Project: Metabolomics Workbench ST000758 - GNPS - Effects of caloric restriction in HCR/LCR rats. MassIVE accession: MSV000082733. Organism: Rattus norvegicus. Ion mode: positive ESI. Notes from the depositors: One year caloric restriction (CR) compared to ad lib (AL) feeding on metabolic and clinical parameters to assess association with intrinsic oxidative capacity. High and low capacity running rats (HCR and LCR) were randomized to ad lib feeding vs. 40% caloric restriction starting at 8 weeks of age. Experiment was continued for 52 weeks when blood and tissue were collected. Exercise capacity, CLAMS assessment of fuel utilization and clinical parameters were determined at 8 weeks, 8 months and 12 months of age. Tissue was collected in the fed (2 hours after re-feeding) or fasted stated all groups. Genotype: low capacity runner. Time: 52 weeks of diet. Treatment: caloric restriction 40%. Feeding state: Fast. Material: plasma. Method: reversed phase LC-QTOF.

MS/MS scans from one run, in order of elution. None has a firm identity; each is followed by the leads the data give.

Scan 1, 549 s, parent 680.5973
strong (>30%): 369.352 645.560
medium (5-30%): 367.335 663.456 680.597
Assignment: C45H78NO3+; most likely C45H74O3 as [M+NH4]+. No structure assigned. Class: Steroids and steroid derivatives. (p = 0.99).
Assigned peaks: m/z 680.597 C45H78NO3+ (precursor); m/z 645.560 C45H73O2+ loss of H2O + NH3; m/z 369.352 C27H45+; m/z 367.335 C27H43+

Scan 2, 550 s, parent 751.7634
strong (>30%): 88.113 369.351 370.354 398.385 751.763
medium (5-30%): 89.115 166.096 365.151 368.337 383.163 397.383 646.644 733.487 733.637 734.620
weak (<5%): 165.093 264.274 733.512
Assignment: Low-mass fragments fit 88.113 C5H14N+. Ranked ion formulas (unconfirmed): C48H99N2O3+, score 0.22. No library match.

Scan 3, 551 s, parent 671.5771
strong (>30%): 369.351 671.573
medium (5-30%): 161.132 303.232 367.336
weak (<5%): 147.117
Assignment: A weak lead: CE 20:5, C47H74O2, [M+H]+. (p = 0.67).
Assigned peaks: m/z 671.573 C47H75O2+ (precursor); m/z 369.351 C27H45+; m/z 367.336 C27H43+; m/z 303.232 C20H31O2+; m/z 161.132 C12H17+; m/z 147.117 C11H15+

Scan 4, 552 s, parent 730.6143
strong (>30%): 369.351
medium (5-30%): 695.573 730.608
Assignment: Likely the lipid CE 22:6;O (C49H76O3, [M+NH4]+). (p = 0.85).
Assigned peaks: m/z 730.608 C49H80NO3+ (precursor); m/z 369.351 C27H45+

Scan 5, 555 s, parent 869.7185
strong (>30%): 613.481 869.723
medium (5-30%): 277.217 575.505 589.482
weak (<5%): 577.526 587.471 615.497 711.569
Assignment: Ion formula probably C55H97O7+.
Assigned peaks: m/z 869.723 C55H97O7+ (precursor); m/z 615.497 C39H67O5+; m/z 613.481 C39H65O5+; m/z 589.482 C37H65O5+; m/z 587.471 C37H63O5+; m/z 575.505 C37H67O4+; m/z 277.217 C18H29O2+

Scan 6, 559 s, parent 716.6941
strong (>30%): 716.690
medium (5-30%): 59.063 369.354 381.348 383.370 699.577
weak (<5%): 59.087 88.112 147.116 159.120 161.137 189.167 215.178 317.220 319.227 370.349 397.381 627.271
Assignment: Low-mass fragments fit 147.116 C11H15+, 88.112 C5H14N+. No confident formula. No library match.

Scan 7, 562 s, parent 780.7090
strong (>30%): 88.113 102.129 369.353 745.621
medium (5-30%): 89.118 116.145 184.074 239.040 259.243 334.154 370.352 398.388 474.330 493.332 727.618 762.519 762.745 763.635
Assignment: Ion formula probably C48H94NO6+. A better scan would help confirm this. (p = 0.68).
Assigned peaks: m/z 369.353 C27H45+; m/z 259.243 C19H31+

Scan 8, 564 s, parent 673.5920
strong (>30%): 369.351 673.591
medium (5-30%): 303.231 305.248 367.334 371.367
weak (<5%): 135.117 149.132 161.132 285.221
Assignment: Likely the lipid CE 20:4 (C47H76O2, [M+H]+). A better scan would help confirm this. (p = 0.75).
Assigned peaks: m/z 673.591 C47H77O2+ (precursor); m/z 371.367 C27H47+; m/z 369.351 C27H45+; m/z 367.334 C27H43+; m/z 305.248 C20H33O2+; m/z 303.231 C20H31O2+; m/z 285.221 C20H29O+; m/z 161.132 C12H17+; m/z 149.132 C11H17+; m/z 135.117 C10H15+

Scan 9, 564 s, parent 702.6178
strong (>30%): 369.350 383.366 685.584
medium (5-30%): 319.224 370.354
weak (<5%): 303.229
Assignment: Ion formula probably C48H80NO2+. This ion alone may not settle the call. (p = 0.75).
Assigned peaks: m/z 383.366 C28H47+; m/z 369.350 C27H45+

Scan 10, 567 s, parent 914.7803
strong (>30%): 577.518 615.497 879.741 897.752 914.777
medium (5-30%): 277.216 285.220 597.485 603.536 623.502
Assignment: Ion formula probably C57H104NO7+.
Assigned peaks: m/z 914.777 C57H104NO7+ (precursor); m/z 897.752 C57H101O7+ loss of NH3; m/z 879.741 C57H99O6+ loss of H2O + NH3; m/z 615.497 C39H67O5+; m/z 603.536 C39H71O4+; m/z 597.485 C39H65O4+; m/z 577.518 C37H69O4+; m/z 285.220 C20H29O+; m/z 277.216 C18H29O2+

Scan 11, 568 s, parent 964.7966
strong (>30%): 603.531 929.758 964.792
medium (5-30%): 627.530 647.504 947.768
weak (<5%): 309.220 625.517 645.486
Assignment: Ion formula probably C61H106NO7+.
Assigned peaks: m/z 964.792 C61H106NO7+ (precursor); m/z 947.768 C61H103O7+ loss of NH3; m/z 929.758 C61H101O6+ loss of H2O + NH3; m/z 647.504 C43H67O4+; m/z 625.517 C41H69O4+

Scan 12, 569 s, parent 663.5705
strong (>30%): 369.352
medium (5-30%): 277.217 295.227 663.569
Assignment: C45H75O3+; most likely C45H74O3 as [M+H]+. No structure assigned. Class: Steroids and steroid derivatives. (p = 1.00).
Assigned peaks: m/z 663.569 C45H75O3+ (precursor); m/z 369.352 C27H45+; m/z 295.227 C18H31O3+; m/z 277.217 C18H29O2+
Candidates for C45H74O3 [M+H]+, with the chance of each: CCCCCc1oc(CCCCCCC(=O)OC2CCC3(C)C(=CCC4C3CCC3(C)C(C(C)CCCC(C)C)CCC43)C2)c(C)c1C (14%); none of these (86%)

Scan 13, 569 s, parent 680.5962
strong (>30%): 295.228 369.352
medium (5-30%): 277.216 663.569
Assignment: Tentatively CCCc1oc(CCCCCCCCC(=O)OC2CCC3(C)C(=CCC4C3CCC3(C)C(C(C)CCCC(C)C)CCC43)C2)c(C)c1C or a related isomer (C45H74O3, [M+NH4]+). Class: Steroids and steroid derivatives. (p = 0.53).
Assigned peaks: m/z 663.569 C45H75O3+ loss of NH3; m/z 369.352 C27H45+; m/z 295.228 C18H31O3+; m/z 277.216 C18H29O2+
Candidates for C45H74O3 [M+NH4]+, with the chance of each: CCCCCc1oc(CCCCCCC(=O)OC2CCC3(C)C(=CCC4C3CCC3(C)C(C(C)CCCC(C)C)CCC43)C2)c(C)c1C (14%); CCCc1oc(CCCCCCCCC(=O)OC2CCC3(C)C(=CCC4C3CCC3(C)C(C(C)CCCC(C)C)CCC43)C2)c(C)c1C (10%); none of these (76%)

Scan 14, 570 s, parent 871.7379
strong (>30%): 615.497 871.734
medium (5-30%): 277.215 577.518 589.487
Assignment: Ion formula probably C55H99O7+.
Assigned peaks: m/z 871.734 C55H99O7+ (precursor); m/z 615.497 C39H67O5+; m/z 589.487 C37H65O5+; m/z 577.518 C37H69O4+

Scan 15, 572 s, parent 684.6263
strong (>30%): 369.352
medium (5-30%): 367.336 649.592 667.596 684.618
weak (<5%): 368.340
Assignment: C45H82NO3+; most likely C45H78O3 as [M+NH4]+. No structure assigned. Class: Steroids and steroid derivatives. (p = 0.88).
Assigned peaks: m/z 649.592 C45H77O2+ loss of H2O + NH3; m/z 369.352 C27H45+; m/z 367.336 C27H43+

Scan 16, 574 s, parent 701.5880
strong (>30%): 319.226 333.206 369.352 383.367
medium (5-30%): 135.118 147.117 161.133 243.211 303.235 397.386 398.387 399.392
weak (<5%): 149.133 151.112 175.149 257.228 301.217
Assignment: Ion formula probably C48H77O3+. This ion alone may not settle the call. (p = 0.53).
Assigned peaks: m/z 397.386 C29H49+; m/z 383.367 C28H47+; m/z 369.352 C27H45+; m/z 319.226 C20H31O3+; m/z 301.217 C20H29O2+; m/z 257.228 C19H29+; m/z 243.211 C18H27+; m/z 175.149 C13H19+; m/z 161.133 C12H17+; m/z 151.112 C10H15O+; m/z 149.133 C11H17+; m/z 147.117 C11H15+

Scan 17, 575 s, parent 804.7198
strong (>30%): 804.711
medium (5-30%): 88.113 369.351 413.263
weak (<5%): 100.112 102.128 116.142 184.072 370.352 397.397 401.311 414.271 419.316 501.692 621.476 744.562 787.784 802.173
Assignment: Low-mass fragments fit 102.128 C6H16N+, 100.112 C6H14N+. No confident formula. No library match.

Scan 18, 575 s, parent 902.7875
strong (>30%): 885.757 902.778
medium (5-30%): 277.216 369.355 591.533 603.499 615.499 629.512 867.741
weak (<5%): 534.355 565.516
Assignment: Ion formula probably C56H104NO7+.
Assigned peaks: m/z 902.778 C56H104NO7+ (precursor); m/z 885.757 C56H101O7+ loss of NH3; m/z 867.741 C56H99O6+ loss of H2O + NH3; m/z 629.512 C40H69O5+; m/z 615.499 C39H67O5+; m/z 603.499 C38H67O5+; m/z 591.533 C38H71O4+; m/z 277.216 C18H29O2+

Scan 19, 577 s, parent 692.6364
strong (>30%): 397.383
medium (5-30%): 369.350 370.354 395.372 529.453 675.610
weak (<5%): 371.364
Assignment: C47H82NO2+; most likely C47H78O2 as [M+NH4]+. No structure assigned. Class: Steroids and steroid derivatives. A better scan would help confirm this. (p = 0.81).
Assigned peaks: m/z 675.610 C47H79O2+ loss of NH3; m/z 397.383 C29H49+; m/z 369.350 C27H45+
Candidates for C47H78O2 [M+NH4]+, with the chance of each: CCCCCC=CCC=CCC=CCCCCC(=O)OC1CCC2(C)C(=CCC3C2CCC2(C)C(C(C)CCC(CC)C(C)C)CCC32)C1 (30%); none of these (70%)

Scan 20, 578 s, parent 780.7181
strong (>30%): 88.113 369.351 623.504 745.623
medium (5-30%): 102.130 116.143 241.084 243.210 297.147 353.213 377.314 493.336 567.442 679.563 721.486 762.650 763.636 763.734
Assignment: Low-mass fragments fit 116.143 C7H18N+, 88.113 C5H14N+. No confident formula. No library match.

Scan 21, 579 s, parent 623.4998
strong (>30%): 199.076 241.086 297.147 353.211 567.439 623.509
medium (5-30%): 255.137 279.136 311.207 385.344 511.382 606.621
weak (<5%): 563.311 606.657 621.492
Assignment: Precursor loses C4H8 to 567.439. Ranked ion formulas (unconfirmed): C34H72O7P+, score 0.42. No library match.

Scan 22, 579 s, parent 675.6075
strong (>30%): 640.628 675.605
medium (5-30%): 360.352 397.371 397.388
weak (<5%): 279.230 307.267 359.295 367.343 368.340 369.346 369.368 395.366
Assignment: Ion formula probably C47H79O2+. A better scan would help confirm this.

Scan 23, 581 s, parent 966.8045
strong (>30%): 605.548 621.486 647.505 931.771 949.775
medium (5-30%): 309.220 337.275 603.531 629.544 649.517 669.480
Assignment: Ion formula probably C59H109NNaO7+. This ion alone may not settle the call. (p = 0.80).
Assigned peaks: m/z 649.517 C41H70NaO4+; m/z 621.486 C39H66NaO4+; m/z 603.531 C37H72NaO4+; m/z 337.275 C21H37O3+

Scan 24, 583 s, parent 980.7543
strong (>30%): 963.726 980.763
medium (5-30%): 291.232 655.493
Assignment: Ion formula probably C58H103NNaO9+. This ion alone may not settle the call. (p = 0.63).
Assigned peaks: m/z 980.763 C58H103NNaO9+ (precursor); m/z 963.726 C58H100NaO9+ loss of NH3; m/z 291.232 C19H31O2+

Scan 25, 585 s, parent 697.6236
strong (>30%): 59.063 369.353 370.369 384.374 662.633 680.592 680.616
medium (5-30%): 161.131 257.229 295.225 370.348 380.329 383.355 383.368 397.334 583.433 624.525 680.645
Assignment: Ion formula probably C45H81N2O3+. This ion alone may not settle the call.
